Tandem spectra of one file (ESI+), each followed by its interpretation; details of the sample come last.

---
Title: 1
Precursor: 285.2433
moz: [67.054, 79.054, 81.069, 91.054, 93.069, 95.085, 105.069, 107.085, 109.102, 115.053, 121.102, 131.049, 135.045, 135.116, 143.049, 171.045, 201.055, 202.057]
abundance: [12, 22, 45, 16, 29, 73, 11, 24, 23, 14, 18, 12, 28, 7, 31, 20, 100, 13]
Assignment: Ion formula probably C17H33O3+. Another ion of the same compound would help confirm this. tR 5.0 min.

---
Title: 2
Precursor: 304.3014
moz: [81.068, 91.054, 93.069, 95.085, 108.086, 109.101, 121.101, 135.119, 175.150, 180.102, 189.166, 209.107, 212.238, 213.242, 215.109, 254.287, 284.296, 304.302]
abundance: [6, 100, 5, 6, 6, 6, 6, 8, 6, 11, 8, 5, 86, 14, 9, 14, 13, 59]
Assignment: Benzododecinium, CCCCCCCCCCCC[N+](C)(C)Cc1ccccc1 or a close isomer (C21H38N, [M]+). Likely class: Benzene and substituted derivatives. This scan alone may not settle the call. Estimated probability 0.90. tR 5.4 min.
Annotated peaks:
  304.302 C21H38N+ (precursor)
  212.238 C14H30N+ (C7H8 lost)
  121.101 C9H13+ (C12H25N lost)
  109.101 C8H13+ (C13H25N lost)
  95.085 C7H11+
  93.069 C7H9+
  91.054 C7H7+
Chance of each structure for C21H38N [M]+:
  Benzododecinium, CCCCCCCCCCCC[N+](C)(C)Cc1ccccc1, p=90%
  none of these, p=10%

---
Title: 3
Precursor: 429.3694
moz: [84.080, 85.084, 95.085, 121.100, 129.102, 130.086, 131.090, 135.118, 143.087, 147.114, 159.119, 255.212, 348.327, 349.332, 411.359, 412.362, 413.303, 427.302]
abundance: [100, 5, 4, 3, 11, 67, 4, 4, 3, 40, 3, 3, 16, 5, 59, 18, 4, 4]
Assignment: [M+H]+ of C24H48N2O4; a weak lead is 6-amino-2-(12-hydroxyoctadecanoylamino)hexanoic acid, CCCCCCC(O)CCCCCCCCCCC(=O)NC(CCCCN)C(=O)O or something close to it. Likely class: Carboxylic acids and derivatives. Estimated probability 0.52. tR 4.8 min.
Annotated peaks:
  411.359 C24H47N2O3+ (H2O lost)
  348.327 C23H42NO+ (CH7NO3 lost)
  147.114 C6H15N2O2+
  130.086 C6H12NO2+
  129.102 C6H13N2O+
  84.080 C5H10N+
Chance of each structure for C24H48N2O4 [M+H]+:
  6-amino-2-(12-hydroxyoctadecanoylamino)hexanoic acid, CCCCCCC(O)CCCCCCCCCCC(=O)NC(CCCCN)C(=O)O, p=26%
  CCCCCCC(O)CCCCCCCCCCC(=O)NCCCCC(N)C(=O)O (in silico), p=3%
  none of these, p=71%

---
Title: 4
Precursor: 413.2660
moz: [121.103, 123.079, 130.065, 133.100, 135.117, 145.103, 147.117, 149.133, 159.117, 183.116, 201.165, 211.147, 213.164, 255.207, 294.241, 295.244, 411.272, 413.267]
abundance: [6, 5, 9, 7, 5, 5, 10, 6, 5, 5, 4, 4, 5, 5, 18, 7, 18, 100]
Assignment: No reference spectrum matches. No formula scored well. By mass alone: 159.117 C12H15+, 149.133 C11H17+, 147.117 C11H15+, 135.117 C10H15+, 130.065 C9H8N+. Commonly read as 130.065 (indole methylene), though other structures fit. tR 4.7 min.

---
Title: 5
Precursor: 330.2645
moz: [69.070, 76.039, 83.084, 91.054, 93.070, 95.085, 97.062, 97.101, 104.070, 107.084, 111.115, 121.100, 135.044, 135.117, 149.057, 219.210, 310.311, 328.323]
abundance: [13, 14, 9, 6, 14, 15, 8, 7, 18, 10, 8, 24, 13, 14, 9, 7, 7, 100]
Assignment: The ion is C18H36NO4+. Likely class: Carboxylic acids and derivatives. Estimated probability 0.94. tR 5.7 min.
Annotated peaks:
  219.210 C16H27+ (C2H9NO4 lost)
  135.117 C10H15+ (C8H21NO4 lost)
  135.044 C8H7O2+ (C10H29NO2 lost)
  121.100 C9H13+
  104.070 C4H10NO2+
  97.101 C7H13+
  95.085 C7H11+
  93.070 C7H9+
  91.054 C7H7+
  76.039 C2H6NO2+
  69.070 C5H9+

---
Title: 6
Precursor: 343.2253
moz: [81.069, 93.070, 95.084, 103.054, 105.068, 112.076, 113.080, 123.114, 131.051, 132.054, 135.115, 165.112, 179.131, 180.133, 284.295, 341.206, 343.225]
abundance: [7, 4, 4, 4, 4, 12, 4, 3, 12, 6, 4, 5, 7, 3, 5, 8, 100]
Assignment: Ion formula probably C22H31O3+. This scan alone may not settle the call. tR 5.5 min.

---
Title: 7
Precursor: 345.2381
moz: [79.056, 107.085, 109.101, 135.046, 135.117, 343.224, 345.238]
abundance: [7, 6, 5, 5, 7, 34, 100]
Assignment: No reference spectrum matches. Ranked ion formulas (unconfirmed): C17H33N2O5+ (73% of fragment height). By mass alone: 135.117 C10H15+, 109.101 C8H13+, 107.085 C8H11+. tR 6.3 min.

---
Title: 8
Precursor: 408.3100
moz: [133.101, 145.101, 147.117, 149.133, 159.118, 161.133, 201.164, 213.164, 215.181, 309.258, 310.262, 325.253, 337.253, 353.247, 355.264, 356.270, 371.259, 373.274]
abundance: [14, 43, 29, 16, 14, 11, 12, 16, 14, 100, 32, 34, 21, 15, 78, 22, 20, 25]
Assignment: [M+NH4]+ of C24H38O4; best candidate, uncertain: 12-Ketolithocholic acid, CC(CCC(=O)O)C1CCC2C3CCC4CC(O)CCC4(C)C3CC(=O)C12C. Likely class: Steroids and steroid derivatives. Estimated probability 0.56. tR 4.9 min.
Annotated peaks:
  373.274 C24H37O3+ (H2O + NH3 lost)
  355.264 C24H35O2+ (2 H2O + NH3 lost)
  337.253 C24H33O+ (H9NO3 lost)
  325.253 C23H33O+ (CH9NO3 lost)
  309.258 C23H33+ (CH9NO4 lost)
  213.164 C16H21+ (C8H21NO4 lost)
  201.164 C15H21+
  161.133 C12H17+
  159.118 C12H15+
  149.133 C11H17+
  147.117 C11H15+
  145.101 C11H13+
  133.101 C10H13+
Chance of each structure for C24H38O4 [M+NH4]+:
  12-Ketolithocholic acid, CC(CCC(=O)O)C1CCC2C3CCC4CC(O)CCC4(C)C3CC(=O)C12C, p=56%
  7beta-Hydroxy-12-oxo-5beta-cholan-24-oic Acid, CC(CCC(=O)O)C1CCC2C3C(O)CC4CCCCC4(C)C3CC(=O)C12C, p=7%
  3a,7k-chenodeoxy-cholic-acid, CC(CCC(=O)O)C1CCC2C3C(=O)CC4CC(O)CCC4(C)C3CCC12C, p=6%
  none of these, p=31%

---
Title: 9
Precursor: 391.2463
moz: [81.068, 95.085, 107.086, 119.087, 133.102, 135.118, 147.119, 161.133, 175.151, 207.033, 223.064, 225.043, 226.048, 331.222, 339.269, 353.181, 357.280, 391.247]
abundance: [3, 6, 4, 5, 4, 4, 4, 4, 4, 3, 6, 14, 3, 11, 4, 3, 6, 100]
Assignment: Likely formula C21H36O5 ([M+Na]+, ion C21H36NaO5+). tR 5.9 min.

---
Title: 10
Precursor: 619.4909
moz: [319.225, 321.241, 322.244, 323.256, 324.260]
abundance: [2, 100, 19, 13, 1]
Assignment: Ion formula probably C36H68NaO6+. Estimated probability 0.82. tR 6.1 min.
Annotated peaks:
  323.256 C18H36NaO3+

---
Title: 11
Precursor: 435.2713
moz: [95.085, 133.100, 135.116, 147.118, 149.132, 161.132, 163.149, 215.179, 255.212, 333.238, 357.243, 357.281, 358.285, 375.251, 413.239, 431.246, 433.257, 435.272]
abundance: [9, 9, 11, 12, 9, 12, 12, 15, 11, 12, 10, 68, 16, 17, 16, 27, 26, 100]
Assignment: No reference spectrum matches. No formula scored well. By mass alone: 163.149 C12H19+, 161.132 C12H17+, 149.132 C11H17+, 147.118 C11H15+, 135.116 C10H15+, 95.085 C7H11+. tR 5.1 min.

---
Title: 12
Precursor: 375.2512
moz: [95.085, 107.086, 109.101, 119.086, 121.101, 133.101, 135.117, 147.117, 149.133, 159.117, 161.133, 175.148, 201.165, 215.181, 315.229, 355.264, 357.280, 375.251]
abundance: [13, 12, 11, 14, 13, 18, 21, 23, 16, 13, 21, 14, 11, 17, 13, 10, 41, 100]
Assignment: Ion formula probably C23H35O4+. Estimated probability 0.78. tR 5.2 min.
Annotated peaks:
  375.251 C23H35O4+ (precursor)
  201.165 C15H21+ (C8H14O4 lost)
  175.148 C13H19+
  161.133 C12H17+
  159.117 C12H15+
  149.133 C11H17+
  147.117 C11H15+
  135.117 C10H15+
  133.101 C10H13+
  121.101 C9H13+
  119.086 C9H11+
  109.101 C8H13+
  107.086 C8H11+
  95.085 C7H11+

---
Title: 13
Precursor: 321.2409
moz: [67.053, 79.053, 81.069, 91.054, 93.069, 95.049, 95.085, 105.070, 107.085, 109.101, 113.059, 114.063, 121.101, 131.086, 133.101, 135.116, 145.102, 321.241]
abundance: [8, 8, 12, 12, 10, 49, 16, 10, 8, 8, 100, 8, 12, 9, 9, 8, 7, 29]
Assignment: [M+Na]+ of C18H34O3; best candidate, uncertain: 10-Oxooctadecanoic acid, CCCCCCCCC(=O)CCCCCCCCC(=O)O. Likely class: Fatty Acyls. Another ion of the same compound would help confirm this. Estimated probability 0.59. tR 6.1 min.
Annotated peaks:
  321.241 C18H34NaO3+ (precursor)
  145.102 C11H13+ (C7H21NaO3 lost)
  135.116 C10H15+ (C8H19NaO3 lost)
  133.101 C10H13+ (C8H21NaO3 lost)
  131.086 C10H11+ (C8H23NaO3 lost)
  121.101 C9H13+
  113.059 C6H9O2+
  109.101 C8H13+
  107.085 C8H11+
  105.070 C8H9+
  95.085 C7H11+
  95.049 C6H7O+
  93.069 C7H9+
  91.054 C7H7+
  81.069 C6H9+
  79.053 C6H7+

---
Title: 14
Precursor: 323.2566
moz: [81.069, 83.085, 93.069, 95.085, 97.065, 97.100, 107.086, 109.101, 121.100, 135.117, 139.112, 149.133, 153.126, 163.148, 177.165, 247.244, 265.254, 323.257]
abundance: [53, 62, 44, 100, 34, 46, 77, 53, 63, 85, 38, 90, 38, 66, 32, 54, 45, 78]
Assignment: Ion formula probably C18H36NaO3+. Estimated probability 0.75. tR 6.0 min.
Annotated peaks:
  323.257 C18H36NaO3+ (precursor)
  265.254 C18H33O+ (H3NaO2 lost)
  163.148 C12H19+ (C6H17NaO3 lost)
  153.126 C8H18NaO+ (C10H18O2 lost)
  149.133 C11H17+ (C7H19NaO3 lost)
  139.112 C9H15O+ (C9H21NaO2 lost)
  135.117 C10H15+ (C8H21NaO3 lost)
  109.101 C8H13+
  107.086 C8H11+
  97.065 C6H9O+
  95.085 C7H11+
  93.069 C7H9+
  83.085 C6H11+
Chance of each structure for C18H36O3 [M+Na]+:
  18-hydroxyoctadecanoic acid, O=C(O)CCCCCCCCCCCCCCCCCO, p=24%
  10(S)-Hydroxyoctadecanoic acid, CCCCCCCCC(O)CCCCCCCCC(=O)O, p=11%
  9-hydroxy-octadecanoate, CCCCCCCCCC(O)CCCCCCCC(=O)O, p=4%
  11-Hydroxystearic acid, CCCCCCCC(O)CCCCCCCCCC(=O)O, p=4%
  none of these, p=57%

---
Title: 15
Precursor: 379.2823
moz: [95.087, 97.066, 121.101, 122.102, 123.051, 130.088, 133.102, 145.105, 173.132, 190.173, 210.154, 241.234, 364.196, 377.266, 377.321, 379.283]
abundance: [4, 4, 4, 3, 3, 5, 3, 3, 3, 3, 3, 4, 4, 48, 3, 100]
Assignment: Ion formula probably C21H40NaO4+. This scan alone may not settle the call. tR 5.0 min.

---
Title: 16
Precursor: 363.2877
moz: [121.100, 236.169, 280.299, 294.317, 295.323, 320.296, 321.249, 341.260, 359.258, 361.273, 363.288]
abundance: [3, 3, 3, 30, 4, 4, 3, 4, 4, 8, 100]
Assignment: The ion is C21H40NaO3+. Another ion of the same compound would help confirm this. tR 6.2 min.

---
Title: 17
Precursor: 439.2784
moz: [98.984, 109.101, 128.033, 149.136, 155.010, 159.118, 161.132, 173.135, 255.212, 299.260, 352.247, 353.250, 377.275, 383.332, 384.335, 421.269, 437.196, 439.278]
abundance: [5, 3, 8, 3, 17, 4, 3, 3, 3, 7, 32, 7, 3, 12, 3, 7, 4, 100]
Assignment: Likely formula C21H40N2O6 ([M+Na]+, ion C21H40N2NaO6+). Estimated probability 0.74. tR 5.3 min.
Annotated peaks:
  439.278 C21H40N2NaO6+ (precursor)
  421.269 C21H38N2NaO5+ (H2O lost)
  377.275 C20H38N2NaO3+ (CH2O3 lost)
  299.260 C18H35O3+ (C3H5N2NaO3 lost)
  255.212 C19H27+ (C2H13N2NaO6 lost)
  161.132 C12H17+
  159.118 C12H15+
  128.033 C3H7NNaO3+
  109.101 C8H13+

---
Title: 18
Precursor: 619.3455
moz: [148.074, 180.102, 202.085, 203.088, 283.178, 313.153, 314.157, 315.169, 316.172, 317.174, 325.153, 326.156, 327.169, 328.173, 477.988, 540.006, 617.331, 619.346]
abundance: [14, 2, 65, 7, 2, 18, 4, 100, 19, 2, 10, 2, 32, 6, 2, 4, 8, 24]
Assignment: [M+Na]+ of C33H48N4O6, probably Stercobilinogen, CCC1C(=O)NC(Cc2[nH]c(Cc3[nH]c(CC4NC(=O)C(C)C4CC)c(C)c3CCC(=O)O)c(CCC(=O)O)c2C)C1C. Estimated probability 0.70. tR 4.6 min.
Annotated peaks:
  619.346 C33H48N4NaO6+ (precursor)
  202.085 C10H13NNaO2+
  148.074 C7H11NNaO+
Chance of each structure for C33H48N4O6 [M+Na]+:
  Stercobilinogen, CCC1C(=O)NC(Cc2[nH]c(Cc3[nH]c(CC4NC(=O)C(C)C4CC)c(C)c3CCC(=O)O)c(CCC(=O)O)c2C)C1C, p=70%
  none of these, p=30%

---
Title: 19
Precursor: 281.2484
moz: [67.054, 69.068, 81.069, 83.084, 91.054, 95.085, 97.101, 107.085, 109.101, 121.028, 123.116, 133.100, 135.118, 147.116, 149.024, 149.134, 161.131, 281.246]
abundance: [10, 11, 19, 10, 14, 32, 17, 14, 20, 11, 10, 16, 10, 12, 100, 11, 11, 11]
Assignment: The ion is C18H33O2+. tR 5.9 min.

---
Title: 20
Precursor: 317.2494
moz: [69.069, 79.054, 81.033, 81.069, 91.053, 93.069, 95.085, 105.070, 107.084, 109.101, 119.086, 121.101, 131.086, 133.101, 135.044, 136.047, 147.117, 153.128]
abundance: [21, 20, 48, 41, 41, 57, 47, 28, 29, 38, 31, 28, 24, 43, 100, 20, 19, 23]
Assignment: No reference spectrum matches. No formula scored well. By mass alone: 153.128 C10H17O+, 133.101 C10H13+, 131.086 C10H11+, 119.086 C9H11+, 109.101 C8H13+, 105.070 C8H9+, 95.085 C7H11+, 93.069 C7H9+, 81.069 C6H9+, 79.054 C6H7+, 69.069 C5H9+. tR 5.3 min.

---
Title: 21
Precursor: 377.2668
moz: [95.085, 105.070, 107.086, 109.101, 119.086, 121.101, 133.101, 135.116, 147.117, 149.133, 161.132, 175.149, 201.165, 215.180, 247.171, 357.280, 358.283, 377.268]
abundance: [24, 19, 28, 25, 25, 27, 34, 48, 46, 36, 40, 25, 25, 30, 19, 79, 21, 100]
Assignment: Ion formula probably C23H37O4+. Estimated probability 0.79. tR 5.1 min.
Annotated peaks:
  377.268 C23H37O4+ (precursor)
  215.180 C16H23+ (C7H14O4 lost)
  201.165 C15H21+ (C8H16O4 lost)
  175.149 C13H19+
  161.132 C12H17+
  149.133 C11H17+
  147.117 C11H15+
  135.116 C10H15+
  133.101 C10H13+
  121.101 C9H13+
  119.086 C9H11+
  109.101 C8H13+
  107.086 C8H11+
  105.070 C8H9+
  95.085 C7H11+

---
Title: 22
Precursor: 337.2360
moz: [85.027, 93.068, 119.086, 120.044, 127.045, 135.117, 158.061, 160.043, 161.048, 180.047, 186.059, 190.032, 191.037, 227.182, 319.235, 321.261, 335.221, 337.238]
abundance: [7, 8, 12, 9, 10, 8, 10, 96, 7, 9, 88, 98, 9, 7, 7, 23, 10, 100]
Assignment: Ion formula probably C20H33O4+. This scan alone may not settle the call. Some main peaks are unassigned, so the spectrum may be mixed. tR 5.2 min.

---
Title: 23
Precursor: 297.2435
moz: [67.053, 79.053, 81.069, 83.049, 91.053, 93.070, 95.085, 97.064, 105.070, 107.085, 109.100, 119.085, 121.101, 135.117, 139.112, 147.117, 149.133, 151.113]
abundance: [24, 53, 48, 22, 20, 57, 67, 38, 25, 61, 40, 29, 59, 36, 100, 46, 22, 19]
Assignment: Tentatively the lipid FA 18:2;O (C18H32O3, [M+H]+). Estimated probability 0.53. tR 5.9 min.
Annotated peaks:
  151.113 C10H15O+ (C8H18O2 lost)
  149.133 C11H17+ (C7H16O3 lost)
  147.117 C11H15+ (C7H18O3 lost)
  139.112 C9H15O+ (C9H18O2 lost)
  135.117 C10H15+ (C8H18O3 lost)
  121.101 C9H13+ (C9H20O3 lost)
  119.085 C9H11+ (C9H22O3 lost)
  109.100 C8H13+ (C10H20O3 lost)
  107.085 C8H11+ (C10H22O3 lost)
  105.070 C8H9+ (C10H24O3 lost)
  97.064 C6H9O+
  95.085 C7H11+
  93.070 C7H9+
  83.049 C5H7O+
  81.069 C6H9+
  79.053 C6H7+

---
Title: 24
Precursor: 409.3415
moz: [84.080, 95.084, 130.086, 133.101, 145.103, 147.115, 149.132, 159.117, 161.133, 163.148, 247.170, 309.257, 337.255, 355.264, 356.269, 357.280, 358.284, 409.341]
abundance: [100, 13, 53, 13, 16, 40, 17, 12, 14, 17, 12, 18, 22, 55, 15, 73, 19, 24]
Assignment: Tentatively the lipid FA 18:2 amide of lysine (C24H44N2O3, [M+H]+). Estimated probability 0.56. tR 5.2 min.
Annotated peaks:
  409.341 C24H45N2O3+ (precursor)
  309.257 C23H33+ (CH12N2O3 lost)
  163.148 C12H19+
  161.133 C12H17+
  159.117 C12H15+
  149.132 C11H17+
  133.101 C10H13+
  130.086 C6H12NO2+
  84.080 C5H10N+

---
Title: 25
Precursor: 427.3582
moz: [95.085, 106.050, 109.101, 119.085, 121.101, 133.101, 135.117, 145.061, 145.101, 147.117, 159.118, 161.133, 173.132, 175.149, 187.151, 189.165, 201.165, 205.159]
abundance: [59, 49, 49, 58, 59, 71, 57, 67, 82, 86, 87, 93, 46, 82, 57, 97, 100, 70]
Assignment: The ion is C29H47O2+. Estimated probability 1.00. tR 5.5 min.
Annotated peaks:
  205.159 C14H21O+
  189.165 C14H21+
  175.149 C13H19+
  173.132 C13H17+
  161.133 C12H17+
  159.118 C12H15+
  147.117 C11H15+
  145.101 C11H13+
  135.117 C10H15+
  133.101 C10H13+
  121.101 C9H13+
  119.085 C9H11+
  109.101 C8H13+
  95.085 C7H11+

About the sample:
Species: Homo sapiens
Acquired on: maXis
Study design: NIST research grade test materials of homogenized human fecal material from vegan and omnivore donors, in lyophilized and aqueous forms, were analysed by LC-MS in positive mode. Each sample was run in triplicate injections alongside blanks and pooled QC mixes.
Material: homogenized human fecal material
Method: positive polarity, maXis Q-TOF
Title: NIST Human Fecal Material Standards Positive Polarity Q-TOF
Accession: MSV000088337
